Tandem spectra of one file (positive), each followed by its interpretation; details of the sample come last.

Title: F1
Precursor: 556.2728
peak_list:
- [543.2184, 33]
- [541.2519, 5]
- [540.2494, 18]
- [539.2463, 85, "C20H44O14P+ loss of NH3"]
- [481.2627, 100]
- [463.2523, 14]
- [455.1649, 4]
- [345.1317, 7]
- [319.1150, 4, "C10H24O9P+"]
- [301.1051, 11, "C10H22O8P+"]
- [279.1348, 4]
- [275.0903, 5]
- [257.0796, 14]
- [231.0640, 4, "C6H16O7P+"]
- [213.0528, 16, "C6H14O6P+"]
- [177.1127, 13]
- [169.0265, 49, "C4H10O5P+"]
- [134.0908, 3]
- [133.0861, 33]
- [124.9999, 90, "C2H6O4P+"]
- [98.9842, 4, "H4O4P+"]
- [89.0598, 22, "C4H9O2+"]
-> C20H47NO14P+; most likely C20H43O14P as [M+NH4]+. No structure assigned. Observed at 179 s.
Ranked candidates for C20H43O14P [M+NH4]+: 0.14 O=P(O)(O)OCCOCCOCCOCCOCCOCCOCCOCCOCCOCCO (in silico); 0.05 O=P(O)(OCCOCCOCCOCCOCCO)OCCOCCOCCOCCOCCO (in silico); 0.81 not listed

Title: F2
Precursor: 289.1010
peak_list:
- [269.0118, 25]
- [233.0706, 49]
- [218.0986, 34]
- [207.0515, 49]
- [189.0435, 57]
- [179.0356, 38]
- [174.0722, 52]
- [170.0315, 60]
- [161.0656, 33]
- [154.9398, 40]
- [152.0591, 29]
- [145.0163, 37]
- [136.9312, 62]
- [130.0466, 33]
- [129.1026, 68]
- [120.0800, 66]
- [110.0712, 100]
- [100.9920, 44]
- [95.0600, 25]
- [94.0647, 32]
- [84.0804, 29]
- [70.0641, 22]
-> Low-mass fragments fit 129.1026 C6H13N2O+, 120.0800 C8H10N+, 110.0712 C5H8N3+, 95.0600 C5H7N2+, 94.0647 C6H8N+, 84.0804 C5H10N+. Often a marker: 120.0800 (phenylalanine immonium), 110.0712 (histidine immonium), 84.0804 (lysine or pipecolate immonium); isomers are possible. Formula: undetermined. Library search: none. Observed at 179 s.

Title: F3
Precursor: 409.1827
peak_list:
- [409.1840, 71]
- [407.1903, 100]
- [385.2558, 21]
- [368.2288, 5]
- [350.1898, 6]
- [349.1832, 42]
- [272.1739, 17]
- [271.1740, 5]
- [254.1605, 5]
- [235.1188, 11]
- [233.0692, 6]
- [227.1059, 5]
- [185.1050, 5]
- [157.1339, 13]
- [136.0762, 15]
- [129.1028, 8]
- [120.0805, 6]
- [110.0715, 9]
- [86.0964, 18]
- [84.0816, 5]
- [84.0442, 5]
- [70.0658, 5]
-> Low-mass fragments fit 157.1339 C8H17N2O+, 136.0762 C8H10NO+, 129.1028 C6H13N2O+, 120.0805 C8H10N+, 86.0964 C5H12N+, 84.0816 C5H10N+, 84.0442 C4H6NO+. Often a marker: 86.0964 (leucine or isoleucine immonium); isomers are possible. Formula: undetermined. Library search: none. Observed at 183 s.

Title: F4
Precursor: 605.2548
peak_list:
- [605.2543, 100, "precursor"]
- [588.2485, 8]
- [587.2443, 28, "C22H45NaO14P+ loss of H2O"]
- [527.2920, 4]
- [526.2930, 18]
- [525.2887, 64, "C22H46NaO12+ loss of HPO3"]
- [507.2780, 8, "C22H44NaO11+ loss of H3PO4"]
- [499.1908, 2]
- [463.2531, 2]
-> C22H47NaO15P+; most likely C22H47O15P as [M+Na]+. No structure assigned. Observed at 185 s.
Ranked candidates for C22H47O15P [M+Na]+: 0.15 O=P(O)(O)OCCOCCOCCOCCOCCOCCOCCOCCOCCOCCOCCO (in silico); 0.85 not listed

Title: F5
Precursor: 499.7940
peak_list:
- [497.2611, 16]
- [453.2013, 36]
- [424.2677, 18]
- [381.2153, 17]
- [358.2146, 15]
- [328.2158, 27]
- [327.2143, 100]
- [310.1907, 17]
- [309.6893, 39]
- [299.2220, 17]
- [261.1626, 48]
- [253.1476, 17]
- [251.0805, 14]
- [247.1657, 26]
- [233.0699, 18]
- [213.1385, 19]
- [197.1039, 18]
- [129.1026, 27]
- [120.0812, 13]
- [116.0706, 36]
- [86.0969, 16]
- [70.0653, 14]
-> Low-mass fragments fit 129.1026 C6H13N2O+, 120.0812 C8H10N+, 116.0706 C5H10NO2+, 86.0969 C5H12N+, 70.0653 C4H8N+. Often a marker: 86.0969 (leucine or isoleucine immonium); isomers are possible. Formula: undetermined. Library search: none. Observed at 192 s.

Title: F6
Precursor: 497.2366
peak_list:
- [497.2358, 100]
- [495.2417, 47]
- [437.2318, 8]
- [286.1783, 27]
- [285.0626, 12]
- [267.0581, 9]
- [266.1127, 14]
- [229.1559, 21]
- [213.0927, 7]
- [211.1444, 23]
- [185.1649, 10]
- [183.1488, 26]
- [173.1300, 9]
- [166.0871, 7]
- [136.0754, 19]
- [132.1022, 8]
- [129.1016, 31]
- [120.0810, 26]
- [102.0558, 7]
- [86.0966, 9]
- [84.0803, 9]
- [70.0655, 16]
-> Neutral losses: C12H20O10 to 173.1300. Low-mass fragments fit 166.0871 C9H12NO2+, 132.1022 C6H14NO2+, 120.0810 C8H10N+, 102.0558 C4H8NO2+, 86.0966 C5H12N+, 84.0803 C5H10N+, 70.0655 C4H8N+. Often a marker: 120.0810 (phenylalanine immonium), 86.0966 (leucine or isoleucine immonium), 84.0803 (lysine or pipecolate immonium); isomers are possible. Formula: undetermined. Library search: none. Observed at 199 s.

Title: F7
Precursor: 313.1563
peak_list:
- [229.0386, 5]
- [218.0473, 4]
- [199.0254, 4]
- [166.0831, 5]
- [160.9919, 5]
- [156.1385, 4]
- [151.0098, 4]
- [149.0619, 5]
- [149.0096, 9]
- [134.0024, 4]
- [132.9980, 7]
- [131.0016, 26]
- [121.0854, 9]
- [120.0808, 100, "C8H10N+"]
- [110.0722, 13]
- [103.0533, 9, "C8H7+"]
- [100.9905, 5]
- [70.0642, 6, "C4H8N+"]
-> C18H21N2O3+; most likely C18H20N2O3 as [M+H]+. No structure assigned. Class: Carboxylic acids and derivatives. Observed at 200 s.
Ranked candidates for C18H20N2O3 [M+H]+: 0.34 Phe-Phe, NC(Cc1ccccc1)C(=O)NC(Cc1ccccc1)C(=O)O; 0.66 not listed

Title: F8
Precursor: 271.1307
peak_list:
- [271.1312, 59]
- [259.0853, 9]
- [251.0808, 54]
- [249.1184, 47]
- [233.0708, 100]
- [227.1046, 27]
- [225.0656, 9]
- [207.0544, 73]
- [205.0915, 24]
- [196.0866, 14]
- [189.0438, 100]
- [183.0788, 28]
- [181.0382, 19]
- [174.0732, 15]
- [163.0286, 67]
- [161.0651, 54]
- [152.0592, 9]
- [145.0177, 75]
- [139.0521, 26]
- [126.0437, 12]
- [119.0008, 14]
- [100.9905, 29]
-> Reads as calcium adduct ion (CaC9H24N2O3Na+). Observed at 203 s.

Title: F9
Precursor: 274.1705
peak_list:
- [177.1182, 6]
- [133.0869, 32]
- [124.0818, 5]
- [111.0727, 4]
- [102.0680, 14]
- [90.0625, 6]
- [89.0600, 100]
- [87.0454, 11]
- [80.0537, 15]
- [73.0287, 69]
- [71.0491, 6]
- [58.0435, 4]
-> Low-mass fragments fit 73.0287 C3H5O2+. Formula: undetermined. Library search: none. Observed at 208 s.

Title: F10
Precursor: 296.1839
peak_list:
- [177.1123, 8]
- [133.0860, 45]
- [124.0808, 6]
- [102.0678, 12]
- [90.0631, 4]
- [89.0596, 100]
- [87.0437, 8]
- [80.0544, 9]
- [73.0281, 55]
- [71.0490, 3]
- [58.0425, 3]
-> Low-mass fragments fit 89.0596 C4H9O2+, 87.0437 C4H7O2+, 73.0281 C3H5O2+. Often a marker: 89.0596 (polyethylene glycol unit); isomers are possible. Ranked ion formulas (unconfirmed): C14H27NNaO4+ 0.13. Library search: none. Observed at 212 s.

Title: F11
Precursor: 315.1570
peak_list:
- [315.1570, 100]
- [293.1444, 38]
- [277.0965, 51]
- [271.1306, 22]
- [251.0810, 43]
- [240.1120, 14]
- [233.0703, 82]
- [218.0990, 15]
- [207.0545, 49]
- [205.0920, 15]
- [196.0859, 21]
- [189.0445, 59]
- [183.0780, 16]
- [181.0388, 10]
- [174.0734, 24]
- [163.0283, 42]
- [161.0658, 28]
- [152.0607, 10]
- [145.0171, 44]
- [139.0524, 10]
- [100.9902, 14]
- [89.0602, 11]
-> Low-mass fragments fit 89.0602 C4H9O2+. Formula: undetermined. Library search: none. Observed at 214 s.

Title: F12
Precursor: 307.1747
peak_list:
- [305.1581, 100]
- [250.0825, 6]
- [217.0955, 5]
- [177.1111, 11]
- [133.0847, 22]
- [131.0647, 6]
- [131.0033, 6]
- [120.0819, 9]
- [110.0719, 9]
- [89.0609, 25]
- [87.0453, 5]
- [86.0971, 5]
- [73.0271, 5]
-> Ranked ion formulas (unconfirmed): C14H27O7+ 0.08. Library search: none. Observed at 215 s.

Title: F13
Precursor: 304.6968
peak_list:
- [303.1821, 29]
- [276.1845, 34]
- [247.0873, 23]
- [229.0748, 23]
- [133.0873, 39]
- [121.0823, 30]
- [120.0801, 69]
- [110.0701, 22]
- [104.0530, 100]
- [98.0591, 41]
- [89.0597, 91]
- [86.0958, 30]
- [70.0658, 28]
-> Low-mass fragments fit 89.0597 C4H9O2+, 86.0958 C5H12N+, 70.0658 C4H8N+. Often a marker: 89.0597 (polyethylene glycol unit), 86.0958 (leucine or isoleucine immonium), 70.0658 (proline immonium); isomers are possible. Formula: undetermined. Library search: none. Observed at 215 s.

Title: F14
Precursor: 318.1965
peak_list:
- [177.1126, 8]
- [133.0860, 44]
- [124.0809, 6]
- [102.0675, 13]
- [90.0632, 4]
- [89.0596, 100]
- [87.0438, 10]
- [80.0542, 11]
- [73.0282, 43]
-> Low-mass fragments fit 89.0596 C4H9O2+, 87.0438 C4H7O2+, 73.0282 C3H5O2+. Often a marker: 89.0596 (polyethylene glycol unit); isomers are possible. Formula: undetermined. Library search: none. Observed at 217 s.

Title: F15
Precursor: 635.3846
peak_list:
- [221.1388, 5, "C10H21O5+ (piece *CCOCCOCCOCCOCCO)"]
- [178.1156, 4]
- [177.1123, 35]
- [175.0967, 6, "C8H15O4+"]
- [134.0894, 8]
- [133.0859, 100]
- [131.0705, 7, "C6H11O3+"]
- [90.0630, 4]
- [89.0596, 70, "C4H9O2+ (piece *CCOCCO)"]
- [87.0441, 9, "C4H7O2+"]
-> Likely HO-PEG14-OH, OCCOCCOCCOCCOCCOCCOCCOCCOCCOCCOCCOCCOCCOCCO (C28H58O15, [M+H]+). Observed at 217 s.
Ranked candidates for C28H58O15 [M+H]+: 0.82 HO-PEG14-OH, OCCOCCOCCOCCOCCOCCOCCOCCOCCOCCOCCOCCOCCOCCO; 0.18 not listed

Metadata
Sample origin: Homo sapiens
Instrument: maXis
Material: saliva
Extract: methanol
Treatment: after tooth brushing
Time: time point 2
Project: SEED - Saliva Metabolomics
MassIVE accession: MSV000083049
